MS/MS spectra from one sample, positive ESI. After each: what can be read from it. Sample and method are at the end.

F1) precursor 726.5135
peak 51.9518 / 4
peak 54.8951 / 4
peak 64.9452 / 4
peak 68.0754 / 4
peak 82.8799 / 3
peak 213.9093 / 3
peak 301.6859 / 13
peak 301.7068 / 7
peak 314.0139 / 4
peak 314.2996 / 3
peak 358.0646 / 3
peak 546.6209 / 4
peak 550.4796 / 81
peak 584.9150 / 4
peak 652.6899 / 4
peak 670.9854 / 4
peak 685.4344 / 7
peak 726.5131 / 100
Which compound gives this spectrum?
Best ion formula, uncertain: C38H73NNaO10+. A better scan would help confirm this. Retention time: 821 s.

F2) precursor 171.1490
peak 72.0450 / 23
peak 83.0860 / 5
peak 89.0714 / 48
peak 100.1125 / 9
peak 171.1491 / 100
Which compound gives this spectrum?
Likely formula C9H18N2O ([M+H]+, ion C9H19N2O+). Estimated probability 0.89. Retention time: 828 s.
Annotated peaks: 171.1491 C9H19N2O+ precursor; 100.1125 C6H14N+; 89.0714 C3H9N2O+; 83.0860 C6H11+; 72.0450 C3H6NO+
Possible structures for C9H18N2O [M+H]+ (probability): 3-Cyclohexyl-1,1-dimethylurea, CN(C)C(=O)NC1CCCCC1 28%; other 72%

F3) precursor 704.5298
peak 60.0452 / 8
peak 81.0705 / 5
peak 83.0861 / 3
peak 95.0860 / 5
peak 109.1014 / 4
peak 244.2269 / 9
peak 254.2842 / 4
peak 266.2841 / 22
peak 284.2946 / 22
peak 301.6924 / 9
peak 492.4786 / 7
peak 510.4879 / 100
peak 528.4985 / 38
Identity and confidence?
Tentatively Alpha-Galactouronosylceramide II, CCCCCCCCCCCCCCCC(O)C(COC1OC(C(=O)O)C(O)C(O)C1O)NC(=O)C(O)CCCCCCCCCCCC or a related isomer (C38H73NO10, [M+H]+). Estimated probability 0.70. Retention time: 823 s.
Annotated peaks: 528.4985 C32H66NO4+; 510.4879 C32H64NO3+; 492.4786 C32H62NO2+; 284.2946 C18H38NO+; 266.2841 C18H36N+; 244.2269 C14H30NO2+; 95.0860 C7H11+; 81.0705 C6H9+; 60.0452 C2H6NO+
Possible structures for C38H73NO10 [M+H]+ (probability): Alpha-Galactouronosylceramide II, CCCCCCCCCCCCCCCC(O)C(COC1OC(C(=O)O)C(O)C(O)C1O)NC(=O)C(O)CCCCCCCCCCCC 70%; other 30%

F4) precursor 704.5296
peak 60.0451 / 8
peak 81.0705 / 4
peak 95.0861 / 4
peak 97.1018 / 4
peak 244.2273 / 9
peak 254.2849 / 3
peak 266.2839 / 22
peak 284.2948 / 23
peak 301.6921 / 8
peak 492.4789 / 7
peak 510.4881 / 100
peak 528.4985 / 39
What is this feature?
Tentatively Alpha-Galactouronosylceramide II, CCCCCCCCCCCCCCCC(O)C(COC1OC(C(=O)O)C(O)C(O)C1O)NC(=O)C(O)CCCCCCCCCCCC or a related isomer (C38H73NO10, [M+H]+). Estimated probability 0.70. Retention time: 830 s.
Annotated peaks: 528.4985 C32H66NO4+; 510.4881 C32H64NO3+; 492.4789 C32H62NO2+; 284.2948 C18H38NO+; 266.2839 C18H36N+; 244.2273 C14H30NO2+; 97.1018 C7H13+; 95.0861 C7H11+; 60.0451 C2H6NO+
Possible structures for C38H73NO10 [M+H]+ (probability): Alpha-Galactouronosylceramide II, CCCCCCCCCCCCCCCC(O)C(COC1OC(C(=O)O)C(O)C(O)C1O)NC(=O)C(O)CCCCCCCCCCCC 70%; other 30%

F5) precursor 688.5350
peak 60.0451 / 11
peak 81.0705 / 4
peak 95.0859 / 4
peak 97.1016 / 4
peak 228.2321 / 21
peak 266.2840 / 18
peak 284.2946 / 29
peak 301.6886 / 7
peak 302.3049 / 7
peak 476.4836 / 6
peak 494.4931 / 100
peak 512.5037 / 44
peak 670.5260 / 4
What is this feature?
Tentatively alpha-glucuronyl ceramide, CCCCCCCCCCCCCCCC(O)C(COC1OC(C(=O)O)C(O)C(O)C1O)NC(=O)CCCCCCCCCCCCC or a related isomer (C38H73NO9, [M+H]+). Estimated probability 0.59. Retention time: 829 s.
Annotated peaks: 512.5037 C32H66NO3+; 494.4931 C32H64NO2+; 476.4836 C32H62NO+; 284.2946 C18H38NO+; 266.2840 C18H36N+; 228.2321 C14H30NO+; 97.1016 C7H13+; 95.0859 C7H11+; 81.0705 C6H9+; 60.0451 C2H6NO+
Possible structures for C38H73NO9 [M+H]+ (probability): alpha-glucuronyl ceramide, CCCCCCCCCCCCCCCC(O)C(COC1OC(C(=O)O)C(O)C(O)C1O)NC(=O)CCCCCCCCCCCCC 59%; other 41%

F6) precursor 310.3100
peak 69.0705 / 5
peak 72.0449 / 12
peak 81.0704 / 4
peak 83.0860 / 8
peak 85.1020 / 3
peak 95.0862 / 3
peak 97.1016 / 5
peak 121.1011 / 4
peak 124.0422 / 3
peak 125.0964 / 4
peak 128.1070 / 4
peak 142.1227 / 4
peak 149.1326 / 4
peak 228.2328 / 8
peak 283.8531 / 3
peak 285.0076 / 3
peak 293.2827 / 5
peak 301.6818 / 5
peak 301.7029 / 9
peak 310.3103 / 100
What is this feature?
Likely formula C20H39NO ([M+H]+, ion C20H40NO+). Estimated probability 0.76. Retention time: 823 s.
Annotated peaks: 310.3103 C20H40NO+ precursor; 228.2328 C14H30NO+; 149.1326 C11H17+; 142.1227 C8H16NO+; 128.1070 C7H14NO+; 125.0964 C8H13O+; 121.1011 C9H13+; 97.1016 C7H13+; 95.0862 C7H11+; 85.1020 C6H13+; 83.0860 C6H11+; 81.0704 C6H9+; 72.0449 C3H6NO+; 69.0705 C5H9+

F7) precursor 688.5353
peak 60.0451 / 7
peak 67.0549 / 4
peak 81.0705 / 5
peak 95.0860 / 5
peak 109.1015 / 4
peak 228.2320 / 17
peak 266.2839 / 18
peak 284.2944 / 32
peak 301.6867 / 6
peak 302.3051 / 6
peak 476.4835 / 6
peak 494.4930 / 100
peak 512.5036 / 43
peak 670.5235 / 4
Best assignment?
Tentatively alpha-glucuronyl ceramide, CCCCCCCCCCCCCCCC(O)C(COC1OC(C(=O)O)C(O)C(O)C1O)NC(=O)CCCCCCCCCCCCC or a related isomer (C38H73NO9, [M+H]+). Estimated probability 0.59. Retention time: 823 s.
Annotated peaks: 512.5036 C32H66NO3+; 494.4930 C32H64NO2+; 476.4835 C32H62NO+; 302.3051 C18H40NO2+; 284.2944 C18H38NO+; 266.2839 C18H36N+; 228.2320 C14H30NO+; 95.0860 C7H11+; 81.0705 C6H9+; 60.0451 C2H6NO+
Possible structures for C38H73NO9 [M+H]+ (probability): alpha-glucuronyl ceramide, CCCCCCCCCCCCCCCC(O)C(COC1OC(C(=O)O)C(O)C(O)C1O)NC(=O)CCCCCCCCCCCCC 59%; other 41%

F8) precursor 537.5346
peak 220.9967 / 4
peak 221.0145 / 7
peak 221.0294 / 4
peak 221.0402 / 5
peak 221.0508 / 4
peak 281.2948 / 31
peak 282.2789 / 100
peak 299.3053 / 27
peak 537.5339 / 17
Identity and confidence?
Best ion formula, uncertain: C34H69N2O2+. This spectrum alone may not be enough to confirm it. Estimated probability 0.76. Retention time: 831 s.
Annotated peaks: 537.5339 C34H69N2O2+ precursor; 282.2789 C18H36NO+; 281.2948 C18H37N2+
Possible structures for C34H68N2O2 [M+H]+ (probability): N-[2-(hexadecanoylamino)ethyl]hexadecanamide, CCCCCCCCCCCCCCCC(=O)NCCNC(=O)CCCCCCCCCCCCCCC 48%; other 52%

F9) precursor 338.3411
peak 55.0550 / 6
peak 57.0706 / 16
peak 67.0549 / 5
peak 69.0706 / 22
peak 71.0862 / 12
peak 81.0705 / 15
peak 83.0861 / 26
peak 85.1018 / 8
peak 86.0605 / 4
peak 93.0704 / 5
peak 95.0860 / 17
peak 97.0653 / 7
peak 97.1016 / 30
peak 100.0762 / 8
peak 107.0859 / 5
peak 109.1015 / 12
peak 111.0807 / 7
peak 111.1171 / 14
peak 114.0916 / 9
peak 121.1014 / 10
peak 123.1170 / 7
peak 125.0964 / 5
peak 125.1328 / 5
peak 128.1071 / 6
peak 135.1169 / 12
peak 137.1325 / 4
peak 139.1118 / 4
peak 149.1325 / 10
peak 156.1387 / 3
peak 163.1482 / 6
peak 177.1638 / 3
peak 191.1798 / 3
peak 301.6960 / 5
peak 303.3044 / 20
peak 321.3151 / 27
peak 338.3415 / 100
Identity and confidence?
Likely formula C22H43NO ([M+H]+, ion C22H44NO+). Class: Fatty Acyls. Estimated probability 0.96. Retention time: 830 s.
Annotated peaks: 338.3415 C22H44NO+ precursor; 321.3151 C22H41O+; 303.3044 C22H39+; 177.1638 C13H21+; 163.1482 C12H19+; 156.1387 C9H18NO+; 149.1325 C11H17+; 139.1118 C9H15O+; 137.1325 C10H17+; 135.1169 C10H15+; 128.1071 C7H14NO+; 125.1328 C9H17+; 125.0964 C8H13O+; 123.1170 C9H15+; 121.1014 C9H13+; 114.0916 C6H12NO+; 111.1171 C8H15+; 111.0807 C7H11O+; 109.1015 C8H13+; 107.0859 C8H11+; 100.0762 C5H10NO+; 97.1016 C7H13+; 97.0653 C6H9O+; 95.0860 C7H11+; 93.0704 C7H9+; 86.0605 C4H8NO+; 85.1018 C6H13+; 83.0861 C6H11+; 81.0705 C6H9+; 71.0862 C5H11+; 69.0706 C5H9+; 67.0549 C5H7+; 57.0706 C4H9+; 55.0550 C4H7+

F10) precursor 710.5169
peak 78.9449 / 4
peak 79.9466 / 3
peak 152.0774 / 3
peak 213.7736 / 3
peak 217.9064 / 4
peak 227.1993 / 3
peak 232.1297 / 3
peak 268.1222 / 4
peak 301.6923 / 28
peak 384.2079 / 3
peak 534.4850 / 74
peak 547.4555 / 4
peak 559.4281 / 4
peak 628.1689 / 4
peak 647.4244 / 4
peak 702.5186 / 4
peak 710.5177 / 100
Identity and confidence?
Ion formula C38H73NNaO9+; adduct and structure open. This ion alone may not settle the call. Retention time: 818 s.

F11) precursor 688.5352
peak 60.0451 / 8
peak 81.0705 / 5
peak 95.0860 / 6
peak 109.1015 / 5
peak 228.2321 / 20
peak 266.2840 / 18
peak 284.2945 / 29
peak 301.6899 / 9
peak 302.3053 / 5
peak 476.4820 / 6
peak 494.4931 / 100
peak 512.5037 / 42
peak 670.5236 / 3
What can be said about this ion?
Tentatively alpha-glucuronyl ceramide, CCCCCCCCCCCCCCCC(O)C(COC1OC(C(=O)O)C(O)C(O)C1O)NC(=O)CCCCCCCCCCCCC or a related isomer (C38H73NO9, [M+H]+). Class: Sphingolipids. Estimated probability 0.59. Retention time: 817 s.
Annotated peaks: 512.5037 C32H66NO3+; 494.4931 C32H64NO2+; 302.3053 C18H40NO2+; 284.2945 C18H38NO+; 266.2840 C18H36N+; 228.2321 C14H30NO+; 109.1015 C8H13+; 95.0860 C7H11+; 81.0705 C6H9+; 60.0451 C2H6NO+
Possible structures for C38H73NO9 [M+H]+ (probability): alpha-glucuronyl ceramide, CCCCCCCCCCCCCCCC(O)C(COC1OC(C(=O)O)C(O)C(O)C1O)NC(=O)CCCCCCCCCCCCC 59%; other 41%

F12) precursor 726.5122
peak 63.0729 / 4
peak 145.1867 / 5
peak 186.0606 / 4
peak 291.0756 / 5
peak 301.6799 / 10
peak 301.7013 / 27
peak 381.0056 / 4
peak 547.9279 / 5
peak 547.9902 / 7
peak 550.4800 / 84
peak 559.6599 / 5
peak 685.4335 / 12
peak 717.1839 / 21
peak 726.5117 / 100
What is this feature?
Likely formula C38H73NO10 ([M+Na]+, ion C38H73NNaO10+). Class: Sphingolipids. A better scan would help confirm this. Estimated probability 0.78. Retention time: 827 s.
Annotated peaks: 726.5117 C38H73NNaO10+ precursor; 550.4800 C32H65NNaO4+; 186.0606 C4H12NO7+
Possible structures for C38H73NO10 [M+Na]+ (probability): Alpha-Galactouronosylceramide II, CCCCCCCCCCCCCCCC(O)C(COC1OC(C(=O)O)C(O)C(O)C1O)NC(=O)C(O)CCCCCCCCCCCC 28%; CCCCCCCCCCCCCCC(O)C(O)C(COC1OC(C(=O)O)C(O)C(O)C1O)NC(=O)CCCCCCCCCCCCC (in silico) 5%; other 67%

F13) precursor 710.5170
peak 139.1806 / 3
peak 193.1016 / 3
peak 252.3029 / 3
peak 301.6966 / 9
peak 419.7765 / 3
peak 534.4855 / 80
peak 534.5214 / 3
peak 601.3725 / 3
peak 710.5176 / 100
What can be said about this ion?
[M+Na]+ of C38H73NO9; probably alpha-glucuronyl ceramide, CCCCCCCCCCCCCCCC(O)C(COC1OC(C(=O)O)C(O)C(O)C1O)NC(=O)CCCCCCCCCCCCC or a near isomer. Class: Sphingolipids. This ion alone may not settle the call. Estimated probability 0.70. Retention time: 832 s.
Annotated peaks: 710.5176 C38H73NNaO9+ precursor; 534.4855 C32H65NNaO3+

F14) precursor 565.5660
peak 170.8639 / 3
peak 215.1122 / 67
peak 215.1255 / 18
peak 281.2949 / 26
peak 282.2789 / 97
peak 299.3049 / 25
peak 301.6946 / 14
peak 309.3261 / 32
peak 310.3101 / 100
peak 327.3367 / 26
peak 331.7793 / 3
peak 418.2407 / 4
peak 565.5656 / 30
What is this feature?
Ion formula C36H73N2O2+; adduct and structure open. Retention time: 818 s.

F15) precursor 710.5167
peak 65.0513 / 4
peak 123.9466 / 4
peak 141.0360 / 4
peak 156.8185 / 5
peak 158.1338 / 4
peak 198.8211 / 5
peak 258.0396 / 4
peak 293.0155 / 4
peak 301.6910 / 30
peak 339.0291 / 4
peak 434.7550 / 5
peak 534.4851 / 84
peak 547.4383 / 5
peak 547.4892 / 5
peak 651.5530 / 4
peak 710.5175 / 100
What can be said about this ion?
[M+Na]+ of C38H73NO9; probably alpha-glucuronyl ceramide, CCCCCCCCCCCCCCCC(O)C(COC1OC(C(=O)O)C(O)C(O)C1O)NC(=O)CCCCCCCCCCCCC or a near isomer. This ion alone may not settle the call. Estimated probability 0.70. Retention time: 824 s.
Annotated peaks: 710.5175 C38H73NNaO9+ precursor; 534.4851 C32H65NNaO3+

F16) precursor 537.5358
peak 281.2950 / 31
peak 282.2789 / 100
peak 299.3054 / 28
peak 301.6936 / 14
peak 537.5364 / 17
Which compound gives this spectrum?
[M+H]+ of C34H68N2O2; probably N-[2-(hexadecanoylamino)ethyl]hexadecanamide, CCCCCCCCCCCCCCCC(=O)NCCNC(=O)CCCCCCCCCCCCCCC or a near isomer. Class: Fatty Acyls. Estimated probability 0.72. Retention time: 822 s.
Annotated peaks: 537.5364 C34H69N2O2+ precursor; 299.3054 C18H39N2O+; 282.2789 C18H36NO+; 281.2950 C18H37N2+
Possible structures for C34H68N2O2 [M+H]+ (probability): N-[2-(hexadecanoylamino)ethyl]hexadecanamide, CCCCCCCCCCCCCCCC(=O)NCCNC(=O)CCCCCCCCCCCCCCC 72%; 2-hexyl-N-[2-(2-hexyldecanoylamino)ethyl]decanamide, CCCCCCCCC(CCCCCC)C(=O)NCCNC(=O)C(CCCCCC)CCCCCCCC 4%; other 24%

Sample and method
Organism listed for the study: Synechococcus and Environmental
MS platform: Q-Exactive HF
Preparation in this study: DOM extracted on PPL solid phase; LC-MS/MS on Q-Exactive HF in positive mode, data-dependent MS2.
Method: Q-Exactive HF, positive mode, MS2
Project: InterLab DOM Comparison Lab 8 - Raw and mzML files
